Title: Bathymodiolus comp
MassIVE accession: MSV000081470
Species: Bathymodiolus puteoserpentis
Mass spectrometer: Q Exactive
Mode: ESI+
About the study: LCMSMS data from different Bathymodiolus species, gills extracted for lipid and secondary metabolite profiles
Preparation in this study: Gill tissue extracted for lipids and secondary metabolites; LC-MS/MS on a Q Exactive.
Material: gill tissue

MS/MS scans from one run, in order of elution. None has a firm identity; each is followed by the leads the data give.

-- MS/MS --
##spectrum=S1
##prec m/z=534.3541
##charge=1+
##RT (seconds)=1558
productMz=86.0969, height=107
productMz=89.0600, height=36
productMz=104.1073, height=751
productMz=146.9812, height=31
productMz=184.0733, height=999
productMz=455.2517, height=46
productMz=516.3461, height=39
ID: Likely formula C27H52NO7P ([M+H]+, ion C27H53NO7P+). Likely class: Glycerophospholipids.
Fragment ions: 86.0969 C5H12N+; 104.1073 C5H14NO+; 184.0733 C5H15NO4P+

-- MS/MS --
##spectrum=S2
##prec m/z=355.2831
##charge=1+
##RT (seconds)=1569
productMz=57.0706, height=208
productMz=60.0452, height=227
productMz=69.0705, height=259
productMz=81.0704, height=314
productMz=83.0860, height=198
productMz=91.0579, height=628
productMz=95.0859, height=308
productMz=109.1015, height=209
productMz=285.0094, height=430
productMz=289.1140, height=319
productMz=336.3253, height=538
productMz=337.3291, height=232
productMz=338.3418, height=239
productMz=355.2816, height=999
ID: Fragments with one fitting formula: 109.1015 C8H13+, 95.0859 C7H11+, 83.0860 C6H11+, 81.0704 C6H9+, 69.0705 C5H9+.

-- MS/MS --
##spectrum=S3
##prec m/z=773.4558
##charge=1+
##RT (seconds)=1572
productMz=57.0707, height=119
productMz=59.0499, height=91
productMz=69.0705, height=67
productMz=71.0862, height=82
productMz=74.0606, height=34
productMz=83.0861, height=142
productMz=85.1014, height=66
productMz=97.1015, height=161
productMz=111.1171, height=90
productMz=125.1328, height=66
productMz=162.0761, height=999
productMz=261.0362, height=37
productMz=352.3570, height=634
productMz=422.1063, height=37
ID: Fragments with one fitting formula: 125.1328 C9H17+, 111.1171 C8H15+, 97.1015 C7H13+, 85.1014 C6H13+, 83.0861 C6H11+, 71.0862 C5H11+, 69.0705 C5H9+.

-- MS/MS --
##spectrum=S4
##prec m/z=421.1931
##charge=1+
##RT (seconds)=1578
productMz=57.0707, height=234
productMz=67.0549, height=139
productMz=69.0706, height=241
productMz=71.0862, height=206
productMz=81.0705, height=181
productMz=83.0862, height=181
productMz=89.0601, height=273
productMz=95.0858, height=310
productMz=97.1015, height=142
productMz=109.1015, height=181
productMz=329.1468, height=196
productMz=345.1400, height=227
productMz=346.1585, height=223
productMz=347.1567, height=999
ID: Fragments with one fitting formula: 109.1015 C8H13+, 97.1015 C7H13+, 95.0858 C7H11+, 89.0601 C4H9O2+, 83.0862 C6H11+, 81.0705 C6H9+, 71.0862 C5H11+, 69.0706 C5H9+, 67.0549 C5H7+. Often a marker: 89.0601 (polyethylene glycol unit); isomers are possible.

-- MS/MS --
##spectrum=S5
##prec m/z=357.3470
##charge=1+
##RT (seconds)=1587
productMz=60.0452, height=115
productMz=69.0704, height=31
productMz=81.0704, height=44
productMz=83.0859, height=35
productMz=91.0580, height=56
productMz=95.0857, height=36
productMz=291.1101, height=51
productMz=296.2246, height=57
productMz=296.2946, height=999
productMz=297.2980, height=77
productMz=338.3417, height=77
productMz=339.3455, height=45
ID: Tentative formulas, best first: C21H45N2O2+ (52% of fragment height).

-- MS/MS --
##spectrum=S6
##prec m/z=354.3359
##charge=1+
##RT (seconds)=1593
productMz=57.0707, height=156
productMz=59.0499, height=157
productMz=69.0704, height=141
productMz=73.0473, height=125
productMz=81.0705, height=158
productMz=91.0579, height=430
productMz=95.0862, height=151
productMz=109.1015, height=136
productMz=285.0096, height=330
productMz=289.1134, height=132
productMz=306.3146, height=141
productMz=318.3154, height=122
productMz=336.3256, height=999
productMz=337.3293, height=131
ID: Composition C22H44NO2+; not identified further.

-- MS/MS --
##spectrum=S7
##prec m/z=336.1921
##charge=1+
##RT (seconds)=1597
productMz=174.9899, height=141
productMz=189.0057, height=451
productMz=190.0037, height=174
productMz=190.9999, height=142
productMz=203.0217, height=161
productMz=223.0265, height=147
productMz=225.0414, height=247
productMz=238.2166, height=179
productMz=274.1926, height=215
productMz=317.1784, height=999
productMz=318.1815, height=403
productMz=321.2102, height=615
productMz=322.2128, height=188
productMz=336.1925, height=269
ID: Losses from the precursor: H3PO4 to 238.2166.

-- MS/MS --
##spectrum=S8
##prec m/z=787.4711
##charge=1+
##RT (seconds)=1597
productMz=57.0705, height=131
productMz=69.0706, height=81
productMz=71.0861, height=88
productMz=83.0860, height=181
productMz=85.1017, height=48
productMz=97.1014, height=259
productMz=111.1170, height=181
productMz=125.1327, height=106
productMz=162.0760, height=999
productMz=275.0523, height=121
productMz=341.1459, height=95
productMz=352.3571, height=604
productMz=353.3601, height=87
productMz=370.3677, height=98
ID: Fragments with one fitting formula: 125.1327 C9H17+, 111.1170 C8H15+, 97.1014 C7H13+, 83.0860 C6H11+, 71.0861 C5H11+, 69.0706 C5H9+, 57.0705 C4H9+.

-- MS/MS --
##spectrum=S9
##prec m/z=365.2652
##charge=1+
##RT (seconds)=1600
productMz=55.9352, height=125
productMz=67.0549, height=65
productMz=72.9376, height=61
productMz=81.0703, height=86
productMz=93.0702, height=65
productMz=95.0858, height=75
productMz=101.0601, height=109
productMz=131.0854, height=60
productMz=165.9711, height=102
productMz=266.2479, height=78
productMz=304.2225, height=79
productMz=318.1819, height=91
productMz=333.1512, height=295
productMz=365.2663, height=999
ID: Tentative composition C20H38NaO4+. Another ion of the same compound would help confirm this.

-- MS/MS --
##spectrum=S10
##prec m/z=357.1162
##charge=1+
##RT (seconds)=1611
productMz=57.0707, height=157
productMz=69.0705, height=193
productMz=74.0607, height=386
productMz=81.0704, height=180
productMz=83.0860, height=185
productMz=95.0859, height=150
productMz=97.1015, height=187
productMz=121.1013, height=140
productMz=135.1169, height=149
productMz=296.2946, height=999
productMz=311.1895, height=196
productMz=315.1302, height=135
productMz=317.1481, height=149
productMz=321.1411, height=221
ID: Losses from the precursor: HCl to 321.1411. Fragments with one fitting formula: 135.1169 C10H15+, 121.1013 C9H13+, 97.1015 C7H13+, 95.0859 C7H11+, 83.0860 C6H11+, 81.0704 C6H9+, 74.0607 C3H8NO+, 69.0705 C5H9+.

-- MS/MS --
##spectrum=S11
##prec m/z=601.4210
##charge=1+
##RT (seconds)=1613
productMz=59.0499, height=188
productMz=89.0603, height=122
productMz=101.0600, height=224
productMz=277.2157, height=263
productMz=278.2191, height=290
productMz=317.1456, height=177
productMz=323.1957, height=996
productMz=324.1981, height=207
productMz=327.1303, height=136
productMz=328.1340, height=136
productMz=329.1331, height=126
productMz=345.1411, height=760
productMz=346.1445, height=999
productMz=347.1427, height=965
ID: Fragments with one fitting formula: 101.0600 C5H9O2+, 89.0603 C4H9O2+.

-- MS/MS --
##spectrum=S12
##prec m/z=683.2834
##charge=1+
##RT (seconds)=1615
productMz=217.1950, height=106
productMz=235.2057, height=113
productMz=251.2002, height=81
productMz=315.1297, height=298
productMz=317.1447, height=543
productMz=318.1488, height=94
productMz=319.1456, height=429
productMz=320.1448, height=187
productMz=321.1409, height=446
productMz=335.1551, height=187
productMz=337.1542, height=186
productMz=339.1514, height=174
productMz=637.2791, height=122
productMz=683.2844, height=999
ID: Losses from the precursor: CH2O2 to 637.2791.

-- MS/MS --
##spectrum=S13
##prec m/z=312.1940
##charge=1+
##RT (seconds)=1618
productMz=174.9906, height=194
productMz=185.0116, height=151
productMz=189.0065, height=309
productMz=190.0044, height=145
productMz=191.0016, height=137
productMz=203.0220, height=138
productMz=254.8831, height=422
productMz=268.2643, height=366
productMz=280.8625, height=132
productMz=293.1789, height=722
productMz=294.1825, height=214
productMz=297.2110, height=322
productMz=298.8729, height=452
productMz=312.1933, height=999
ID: No annotation.

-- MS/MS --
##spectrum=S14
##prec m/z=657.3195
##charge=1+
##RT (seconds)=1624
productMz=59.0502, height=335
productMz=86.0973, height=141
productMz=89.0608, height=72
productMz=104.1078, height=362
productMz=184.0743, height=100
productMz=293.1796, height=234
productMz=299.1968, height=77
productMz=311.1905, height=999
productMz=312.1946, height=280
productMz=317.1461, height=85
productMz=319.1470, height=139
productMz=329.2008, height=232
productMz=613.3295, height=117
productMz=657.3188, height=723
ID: Fragments with one fitting formula: 104.1078 C5H14NO+. Often a marker: 104.1078 (choline); isomers are possible.

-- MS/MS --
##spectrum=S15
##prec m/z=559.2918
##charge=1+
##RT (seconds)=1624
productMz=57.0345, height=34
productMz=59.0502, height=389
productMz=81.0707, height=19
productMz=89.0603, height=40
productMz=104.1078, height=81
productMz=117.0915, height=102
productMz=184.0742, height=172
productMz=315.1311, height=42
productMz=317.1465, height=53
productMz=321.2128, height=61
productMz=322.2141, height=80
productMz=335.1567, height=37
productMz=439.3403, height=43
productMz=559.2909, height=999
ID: Fragments with one fitting formula: 117.0915 C6H13O2+, 104.1078 C5H14NO+, 89.0603 C4H9O2+. Often a marker: 104.1078 (choline); isomers are possible.

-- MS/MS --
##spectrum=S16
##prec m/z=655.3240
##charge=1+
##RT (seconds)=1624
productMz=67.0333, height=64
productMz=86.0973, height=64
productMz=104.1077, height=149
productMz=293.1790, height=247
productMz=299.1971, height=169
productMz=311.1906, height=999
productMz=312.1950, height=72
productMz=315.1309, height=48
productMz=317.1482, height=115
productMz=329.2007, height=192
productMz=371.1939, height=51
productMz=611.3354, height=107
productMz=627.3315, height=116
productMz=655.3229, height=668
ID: Losses from the precursor: CO to 627.3315, CO2 to 611.3354. Fragments with one fitting formula: 104.1077 C5H14NO+.

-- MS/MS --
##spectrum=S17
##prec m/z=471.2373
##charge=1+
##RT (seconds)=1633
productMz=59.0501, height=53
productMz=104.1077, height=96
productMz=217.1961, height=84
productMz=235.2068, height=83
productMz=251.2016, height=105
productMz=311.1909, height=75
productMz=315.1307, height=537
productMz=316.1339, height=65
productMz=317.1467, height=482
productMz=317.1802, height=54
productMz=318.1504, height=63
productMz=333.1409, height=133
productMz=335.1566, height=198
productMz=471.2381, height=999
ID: Fragments with one fitting formula: 104.1077 C5H14NO+. Often a marker: 104.1077 (choline); isomers are possible.

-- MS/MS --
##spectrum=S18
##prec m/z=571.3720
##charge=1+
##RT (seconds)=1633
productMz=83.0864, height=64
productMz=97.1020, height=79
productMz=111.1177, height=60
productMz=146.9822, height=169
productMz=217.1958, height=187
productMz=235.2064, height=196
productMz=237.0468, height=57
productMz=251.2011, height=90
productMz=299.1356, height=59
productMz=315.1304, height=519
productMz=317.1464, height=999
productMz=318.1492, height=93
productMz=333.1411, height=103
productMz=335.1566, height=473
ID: Fragments with one fitting formula: 111.1177 C8H15+, 97.1020 C7H13+.

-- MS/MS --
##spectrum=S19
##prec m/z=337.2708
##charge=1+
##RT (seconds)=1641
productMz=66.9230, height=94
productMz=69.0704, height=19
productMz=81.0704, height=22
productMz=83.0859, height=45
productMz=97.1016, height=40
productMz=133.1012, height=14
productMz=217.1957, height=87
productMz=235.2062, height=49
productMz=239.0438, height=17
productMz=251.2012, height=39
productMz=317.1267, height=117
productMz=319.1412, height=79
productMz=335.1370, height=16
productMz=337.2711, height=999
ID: Tentative composition C19H38NaO3+. Another ion of the same compound would help confirm this.

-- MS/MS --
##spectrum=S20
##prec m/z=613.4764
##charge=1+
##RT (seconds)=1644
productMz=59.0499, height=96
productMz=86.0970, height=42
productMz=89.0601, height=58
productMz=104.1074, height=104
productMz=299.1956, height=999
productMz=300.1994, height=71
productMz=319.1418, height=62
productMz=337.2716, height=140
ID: Fragments with one fitting formula: 104.1074 C5H14NO+, 89.0601 C4H9O2+, 59.0499 C3H7O+.

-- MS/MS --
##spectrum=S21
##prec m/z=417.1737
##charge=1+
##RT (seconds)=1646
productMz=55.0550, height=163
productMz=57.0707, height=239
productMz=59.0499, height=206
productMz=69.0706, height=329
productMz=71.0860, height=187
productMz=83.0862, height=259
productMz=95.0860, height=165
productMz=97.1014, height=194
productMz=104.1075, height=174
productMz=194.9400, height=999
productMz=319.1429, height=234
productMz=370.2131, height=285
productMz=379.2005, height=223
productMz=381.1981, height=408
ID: Losses from the precursor: HCl to 381.1981. Fragments with one fitting formula: 104.1075 C5H14NO+, 97.1014 C7H13+, 95.0860 C7H11+, 83.0862 C6H11+, 71.0860 C5H11+, 69.0706 C5H9+, 59.0499 C3H7O+. Often a marker: 104.1075 (choline); isomers are possible.

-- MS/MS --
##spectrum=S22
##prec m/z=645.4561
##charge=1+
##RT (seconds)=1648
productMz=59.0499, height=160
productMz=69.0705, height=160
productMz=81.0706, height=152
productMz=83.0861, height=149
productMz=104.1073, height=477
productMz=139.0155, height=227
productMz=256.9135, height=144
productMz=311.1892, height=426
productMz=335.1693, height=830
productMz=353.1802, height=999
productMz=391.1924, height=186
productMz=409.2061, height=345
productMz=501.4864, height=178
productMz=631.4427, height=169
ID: Fragments with one fitting formula: 104.1073 C5H14NO+, 83.0861 C6H11+, 81.0706 C6H9+, 69.0705 C5H9+, 59.0499 C3H7O+. Often a marker: 104.1073 (choline); isomers are possible.

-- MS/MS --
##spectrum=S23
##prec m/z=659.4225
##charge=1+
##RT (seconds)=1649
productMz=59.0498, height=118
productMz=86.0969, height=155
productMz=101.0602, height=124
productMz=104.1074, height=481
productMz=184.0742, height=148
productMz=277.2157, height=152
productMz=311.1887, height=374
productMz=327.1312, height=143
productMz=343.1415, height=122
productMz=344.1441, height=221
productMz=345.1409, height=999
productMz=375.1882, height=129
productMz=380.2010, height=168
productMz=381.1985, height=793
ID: Tentative formulas, best first: C32H59N4O10+ (89% of fragment height). Fragments with one fitting formula: 104.1074 C5H14NO+, 101.0602 C5H9O2+, 86.0969 C5H12N+, 59.0498 C3H7O+. Often a marker: 104.1074 (choline); isomers are possible.

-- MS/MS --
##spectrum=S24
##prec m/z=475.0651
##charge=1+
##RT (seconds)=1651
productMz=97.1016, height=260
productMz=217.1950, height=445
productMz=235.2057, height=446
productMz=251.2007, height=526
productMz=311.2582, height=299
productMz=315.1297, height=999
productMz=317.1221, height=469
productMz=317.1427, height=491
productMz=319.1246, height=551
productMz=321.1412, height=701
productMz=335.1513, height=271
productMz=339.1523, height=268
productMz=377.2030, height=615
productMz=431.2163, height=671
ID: Fragments with one fitting formula: 97.1016 C7H13+.

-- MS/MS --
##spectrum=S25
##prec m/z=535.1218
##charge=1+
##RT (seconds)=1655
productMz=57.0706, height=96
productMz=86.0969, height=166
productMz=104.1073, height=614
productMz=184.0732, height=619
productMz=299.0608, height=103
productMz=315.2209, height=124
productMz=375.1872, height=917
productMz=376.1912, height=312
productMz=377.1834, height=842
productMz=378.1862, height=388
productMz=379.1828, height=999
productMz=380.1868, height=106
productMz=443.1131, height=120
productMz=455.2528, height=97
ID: Fragments with one fitting formula: 104.1073 C5H14NO+, 86.0969 C5H12N+, 57.0706 C4H9+. Often a marker: 104.1073 (choline); isomers are possible.

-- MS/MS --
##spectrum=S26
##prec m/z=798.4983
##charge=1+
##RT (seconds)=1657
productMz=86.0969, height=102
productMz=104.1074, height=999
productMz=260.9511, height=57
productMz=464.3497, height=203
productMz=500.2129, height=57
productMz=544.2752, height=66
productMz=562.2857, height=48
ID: Fragments with one fitting formula: 104.1074 C5H14NO+, 86.0969 C5H12N+. Often a marker: 104.1074 (choline); isomers are possible.

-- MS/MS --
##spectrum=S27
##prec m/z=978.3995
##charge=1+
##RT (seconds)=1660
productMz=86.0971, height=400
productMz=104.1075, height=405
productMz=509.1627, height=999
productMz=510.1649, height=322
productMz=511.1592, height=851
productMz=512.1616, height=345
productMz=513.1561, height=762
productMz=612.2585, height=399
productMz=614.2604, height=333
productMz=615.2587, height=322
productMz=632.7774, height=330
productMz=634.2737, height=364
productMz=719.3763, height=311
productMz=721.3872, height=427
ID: Fragments with one fitting formula: 104.1075 C5H14NO+, 86.0971 C5H12N+. Often a marker: 104.1075 (choline), 86.0971 (leucine or isoleucine immonium); isomers are possible.

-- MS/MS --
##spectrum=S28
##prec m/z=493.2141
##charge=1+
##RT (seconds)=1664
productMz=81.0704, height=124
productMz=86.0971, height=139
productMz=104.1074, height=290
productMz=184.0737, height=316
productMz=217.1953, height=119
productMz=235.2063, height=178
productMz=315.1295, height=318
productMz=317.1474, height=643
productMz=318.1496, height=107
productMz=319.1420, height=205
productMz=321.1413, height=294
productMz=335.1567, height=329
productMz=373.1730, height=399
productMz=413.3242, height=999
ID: Fragments with one fitting formula: 104.1074 C5H14NO+, 86.0971 C5H12N+, 81.0704 C6H9+. Often a marker: 104.1074 (choline); isomers are possible.

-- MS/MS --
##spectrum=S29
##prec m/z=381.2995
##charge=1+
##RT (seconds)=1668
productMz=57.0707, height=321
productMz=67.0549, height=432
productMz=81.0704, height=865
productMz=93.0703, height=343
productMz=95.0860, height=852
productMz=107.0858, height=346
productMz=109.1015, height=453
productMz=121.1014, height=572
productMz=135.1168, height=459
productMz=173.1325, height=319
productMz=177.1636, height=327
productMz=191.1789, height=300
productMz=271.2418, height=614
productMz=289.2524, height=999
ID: Likely formula C23H40O4 ([M+H]+, ion C23H41O4+). Likely class: Glycerolipids.
Fragment ions: 57.0707 C4H9+; 67.0549 C5H7+; 81.0704 C6H9+; 93.0703 C7H9+; 95.0860 C7H11+; 107.0858 C8H11+; 109.1015 C8H13+; 121.1014 C9H13+; 135.1168 C10H15+; 173.1325 C13H17+; 177.1636 C13H21+; 289.2524 C20H33O+
